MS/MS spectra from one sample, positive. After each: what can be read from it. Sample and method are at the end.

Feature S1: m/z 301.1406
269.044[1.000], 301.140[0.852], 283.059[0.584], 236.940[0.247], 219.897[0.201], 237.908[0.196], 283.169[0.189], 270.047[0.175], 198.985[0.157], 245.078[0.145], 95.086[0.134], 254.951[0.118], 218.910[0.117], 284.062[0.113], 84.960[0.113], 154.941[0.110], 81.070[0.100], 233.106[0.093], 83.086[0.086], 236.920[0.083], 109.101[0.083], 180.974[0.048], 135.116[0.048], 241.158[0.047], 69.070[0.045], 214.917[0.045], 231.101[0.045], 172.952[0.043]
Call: Fragments with one fitting formula: 109.101 C8H13+, 95.086 C7H11+, 83.086 C6H11+. Formula: undetermined. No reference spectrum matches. Retention time: 17.9 min.

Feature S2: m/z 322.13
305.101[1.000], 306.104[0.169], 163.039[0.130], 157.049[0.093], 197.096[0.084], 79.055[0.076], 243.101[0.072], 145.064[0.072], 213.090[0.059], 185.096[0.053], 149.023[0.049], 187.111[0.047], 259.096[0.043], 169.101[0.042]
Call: Fragments with one fitting formula: 157.049 C7H9O4+. Formula: undetermined. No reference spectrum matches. Retention time: 18.6 min.

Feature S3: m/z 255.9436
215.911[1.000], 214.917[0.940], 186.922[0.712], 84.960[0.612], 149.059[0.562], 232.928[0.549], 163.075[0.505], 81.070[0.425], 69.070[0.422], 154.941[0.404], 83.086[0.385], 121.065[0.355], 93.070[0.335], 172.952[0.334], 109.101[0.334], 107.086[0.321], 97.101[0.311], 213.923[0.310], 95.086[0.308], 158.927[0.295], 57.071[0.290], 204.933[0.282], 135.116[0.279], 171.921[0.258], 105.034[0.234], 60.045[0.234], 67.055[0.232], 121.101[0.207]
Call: Formula: undetermined. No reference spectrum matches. Retention time: 18.1 min.

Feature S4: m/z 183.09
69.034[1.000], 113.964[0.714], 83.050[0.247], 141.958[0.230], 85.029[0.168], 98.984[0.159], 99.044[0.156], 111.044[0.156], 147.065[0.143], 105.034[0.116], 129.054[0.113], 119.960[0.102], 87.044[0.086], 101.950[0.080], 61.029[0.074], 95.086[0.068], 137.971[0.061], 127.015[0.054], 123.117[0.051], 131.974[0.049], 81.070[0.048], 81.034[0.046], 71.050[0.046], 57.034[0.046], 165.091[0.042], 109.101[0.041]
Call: Fragments with one fitting formula: 129.054 C6H9O3+, 111.044 C6H7O2+. Formula: undetermined. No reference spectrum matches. Retention time: 18.3 min.

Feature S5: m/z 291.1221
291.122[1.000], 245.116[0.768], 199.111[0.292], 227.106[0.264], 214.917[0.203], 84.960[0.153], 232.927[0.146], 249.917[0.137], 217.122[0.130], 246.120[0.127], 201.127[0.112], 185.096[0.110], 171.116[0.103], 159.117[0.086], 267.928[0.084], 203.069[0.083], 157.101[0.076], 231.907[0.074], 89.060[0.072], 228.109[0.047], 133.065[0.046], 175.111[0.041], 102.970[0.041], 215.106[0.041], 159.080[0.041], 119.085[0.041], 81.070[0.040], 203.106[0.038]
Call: Fragments with one fitting formula: 171.116 C13H15+, 159.117 C12H15+, 157.101 C12H13+, 119.085 C9H11+, 89.060 C4H9O2+, 81.070 C6H9+. Formula: undetermined. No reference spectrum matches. Retention time: 18.5 min.

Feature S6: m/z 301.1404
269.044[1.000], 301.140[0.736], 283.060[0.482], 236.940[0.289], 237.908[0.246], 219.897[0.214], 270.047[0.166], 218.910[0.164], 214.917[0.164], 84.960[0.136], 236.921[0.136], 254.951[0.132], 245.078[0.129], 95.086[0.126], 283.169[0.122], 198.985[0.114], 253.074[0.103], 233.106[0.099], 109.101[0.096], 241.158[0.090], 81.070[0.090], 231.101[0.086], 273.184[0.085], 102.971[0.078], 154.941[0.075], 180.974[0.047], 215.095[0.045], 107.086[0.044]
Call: Fragments with one fitting formula: 109.101 C8H13+, 95.086 C7H11+. Formula: undetermined. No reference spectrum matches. Retention time: 18.9 min.

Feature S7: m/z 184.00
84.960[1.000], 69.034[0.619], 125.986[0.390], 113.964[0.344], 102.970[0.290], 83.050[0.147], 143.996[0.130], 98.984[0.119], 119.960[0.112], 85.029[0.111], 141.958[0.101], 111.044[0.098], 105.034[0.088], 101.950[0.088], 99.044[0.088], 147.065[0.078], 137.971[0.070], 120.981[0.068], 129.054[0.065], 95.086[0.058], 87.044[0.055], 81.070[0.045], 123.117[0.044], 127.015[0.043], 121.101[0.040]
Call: Formula: undetermined. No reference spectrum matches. Retention time: 18.3 min.

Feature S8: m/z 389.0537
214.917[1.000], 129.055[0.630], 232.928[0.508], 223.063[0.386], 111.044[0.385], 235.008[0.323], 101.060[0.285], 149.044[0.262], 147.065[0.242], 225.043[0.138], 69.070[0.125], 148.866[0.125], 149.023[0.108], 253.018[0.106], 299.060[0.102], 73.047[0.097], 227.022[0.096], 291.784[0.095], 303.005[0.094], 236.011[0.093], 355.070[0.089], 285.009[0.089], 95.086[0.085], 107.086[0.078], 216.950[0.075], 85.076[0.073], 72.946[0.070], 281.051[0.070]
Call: Fragments with one fitting formula: 149.044 C5H9O5+, 149.023 C8H5O3+, 147.065 C6H11O4+, 129.055 C6H9O3+, 111.044 C6H7O2+, 107.086 C8H11+, 101.060 C5H9O2+, 95.086 C7H11+. Formula: undetermined. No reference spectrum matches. Retention time: 18.6 min.

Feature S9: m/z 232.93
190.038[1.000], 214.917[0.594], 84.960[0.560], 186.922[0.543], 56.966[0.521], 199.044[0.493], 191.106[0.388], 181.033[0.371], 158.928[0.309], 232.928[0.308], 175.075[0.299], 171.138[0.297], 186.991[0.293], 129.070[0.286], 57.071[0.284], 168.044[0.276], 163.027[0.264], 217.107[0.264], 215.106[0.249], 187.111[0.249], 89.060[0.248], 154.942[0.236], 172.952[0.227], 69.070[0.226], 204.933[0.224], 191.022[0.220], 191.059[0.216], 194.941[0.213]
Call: Formula: undetermined. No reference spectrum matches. Retention time: 18.8 min.

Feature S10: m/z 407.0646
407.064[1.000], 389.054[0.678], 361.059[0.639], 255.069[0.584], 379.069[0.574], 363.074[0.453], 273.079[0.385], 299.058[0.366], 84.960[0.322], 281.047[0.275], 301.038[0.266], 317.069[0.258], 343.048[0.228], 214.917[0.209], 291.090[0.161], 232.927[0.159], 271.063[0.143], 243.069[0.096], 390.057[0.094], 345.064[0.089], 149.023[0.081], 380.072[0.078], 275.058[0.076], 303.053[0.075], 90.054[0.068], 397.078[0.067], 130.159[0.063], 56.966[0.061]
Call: Likely metal adduct ion. Estimated probability 0.54. Retention time: 18.8 min.

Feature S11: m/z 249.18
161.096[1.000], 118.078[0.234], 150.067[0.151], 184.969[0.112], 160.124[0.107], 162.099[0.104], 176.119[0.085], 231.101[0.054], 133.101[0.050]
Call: Formula: undetermined. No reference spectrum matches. Retention time: 18.9 min.

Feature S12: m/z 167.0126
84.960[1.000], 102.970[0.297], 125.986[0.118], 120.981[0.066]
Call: Probably not a sample metabolite as such: calcium adduct ion, CaC5H7N2O2+. Estimated probability 0.89. Retention time: 18.1 min.

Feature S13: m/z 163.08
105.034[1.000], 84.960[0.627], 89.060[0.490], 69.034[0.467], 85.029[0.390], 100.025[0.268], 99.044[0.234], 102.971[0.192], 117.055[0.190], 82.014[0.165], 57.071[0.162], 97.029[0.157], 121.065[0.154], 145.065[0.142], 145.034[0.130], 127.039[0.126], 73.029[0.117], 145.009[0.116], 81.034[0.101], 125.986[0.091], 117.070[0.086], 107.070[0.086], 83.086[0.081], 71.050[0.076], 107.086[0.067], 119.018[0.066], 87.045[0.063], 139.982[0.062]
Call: Formula: undetermined. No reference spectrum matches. Retention time: 18.2 min.

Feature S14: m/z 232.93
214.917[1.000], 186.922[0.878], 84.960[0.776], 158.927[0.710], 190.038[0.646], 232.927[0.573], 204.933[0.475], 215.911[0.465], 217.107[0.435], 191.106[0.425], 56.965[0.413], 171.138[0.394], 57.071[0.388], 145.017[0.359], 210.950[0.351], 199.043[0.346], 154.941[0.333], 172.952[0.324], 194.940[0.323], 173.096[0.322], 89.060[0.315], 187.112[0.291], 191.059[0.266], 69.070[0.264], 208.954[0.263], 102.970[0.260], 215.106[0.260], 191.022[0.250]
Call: Formula: undetermined. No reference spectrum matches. Retention time: 17.6 min.

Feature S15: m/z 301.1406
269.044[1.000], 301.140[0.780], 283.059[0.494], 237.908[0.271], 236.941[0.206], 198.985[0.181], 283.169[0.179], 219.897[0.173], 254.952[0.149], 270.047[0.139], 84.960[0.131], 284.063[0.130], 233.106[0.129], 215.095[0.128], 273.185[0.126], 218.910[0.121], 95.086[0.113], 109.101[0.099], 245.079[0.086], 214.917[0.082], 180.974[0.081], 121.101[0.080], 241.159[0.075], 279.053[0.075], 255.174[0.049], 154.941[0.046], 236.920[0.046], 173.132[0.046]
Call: Fragments with one fitting formula: 121.101 C9H13+, 109.101 C8H13+, 95.086 C7H11+. Formula: undetermined. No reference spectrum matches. Retention time: 18.3 min.

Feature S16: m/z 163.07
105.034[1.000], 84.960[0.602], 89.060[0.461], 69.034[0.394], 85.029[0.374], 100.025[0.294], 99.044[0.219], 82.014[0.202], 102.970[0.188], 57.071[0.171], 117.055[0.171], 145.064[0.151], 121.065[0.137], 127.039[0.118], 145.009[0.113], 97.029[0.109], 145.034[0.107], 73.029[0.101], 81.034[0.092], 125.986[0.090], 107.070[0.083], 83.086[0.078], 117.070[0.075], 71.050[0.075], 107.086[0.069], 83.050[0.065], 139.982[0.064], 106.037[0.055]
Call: Fragments with one fitting formula: 117.055 C5H9O3+, 107.070 C4H11O3+, 89.060 C4H9O2+, 85.029 C4H5O2+. Possible markers: 89.060 (polyethylene glycol unit). Formula: undetermined. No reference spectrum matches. Retention time: 18.9 min.

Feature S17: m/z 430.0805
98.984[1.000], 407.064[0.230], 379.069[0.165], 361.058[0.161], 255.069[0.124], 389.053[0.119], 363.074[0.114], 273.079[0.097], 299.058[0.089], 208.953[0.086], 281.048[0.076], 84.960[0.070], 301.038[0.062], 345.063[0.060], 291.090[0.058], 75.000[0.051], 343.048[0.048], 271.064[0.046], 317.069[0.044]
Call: Formula: undetermined. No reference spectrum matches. Retention time: 19.0 min.

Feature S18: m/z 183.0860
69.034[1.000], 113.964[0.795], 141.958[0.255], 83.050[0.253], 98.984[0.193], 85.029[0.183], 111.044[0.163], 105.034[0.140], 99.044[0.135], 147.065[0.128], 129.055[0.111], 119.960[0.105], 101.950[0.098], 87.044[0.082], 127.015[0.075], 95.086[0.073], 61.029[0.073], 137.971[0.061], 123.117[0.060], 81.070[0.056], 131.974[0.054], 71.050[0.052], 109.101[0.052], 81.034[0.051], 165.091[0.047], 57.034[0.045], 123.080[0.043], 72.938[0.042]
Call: Fragments with one fitting formula: 95.086 C7H11+. Formula: undetermined. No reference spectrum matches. Retention time: 18.7 min.

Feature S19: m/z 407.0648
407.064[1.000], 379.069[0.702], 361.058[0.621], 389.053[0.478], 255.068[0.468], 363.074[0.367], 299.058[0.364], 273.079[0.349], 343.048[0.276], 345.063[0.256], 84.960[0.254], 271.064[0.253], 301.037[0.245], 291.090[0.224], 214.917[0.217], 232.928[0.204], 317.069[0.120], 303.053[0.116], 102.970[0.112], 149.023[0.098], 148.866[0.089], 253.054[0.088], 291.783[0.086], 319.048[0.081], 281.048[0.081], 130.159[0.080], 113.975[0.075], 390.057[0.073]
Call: Fragments with one fitting formula: 149.023 C8H5O3+, 130.159 C8H20N+. Formula: undetermined. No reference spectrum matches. Retention time: 18.1 min.

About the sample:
Sample origin: Aspergillus wentii
MS platform: Q Exactive
Study: FAC-MS A terreus
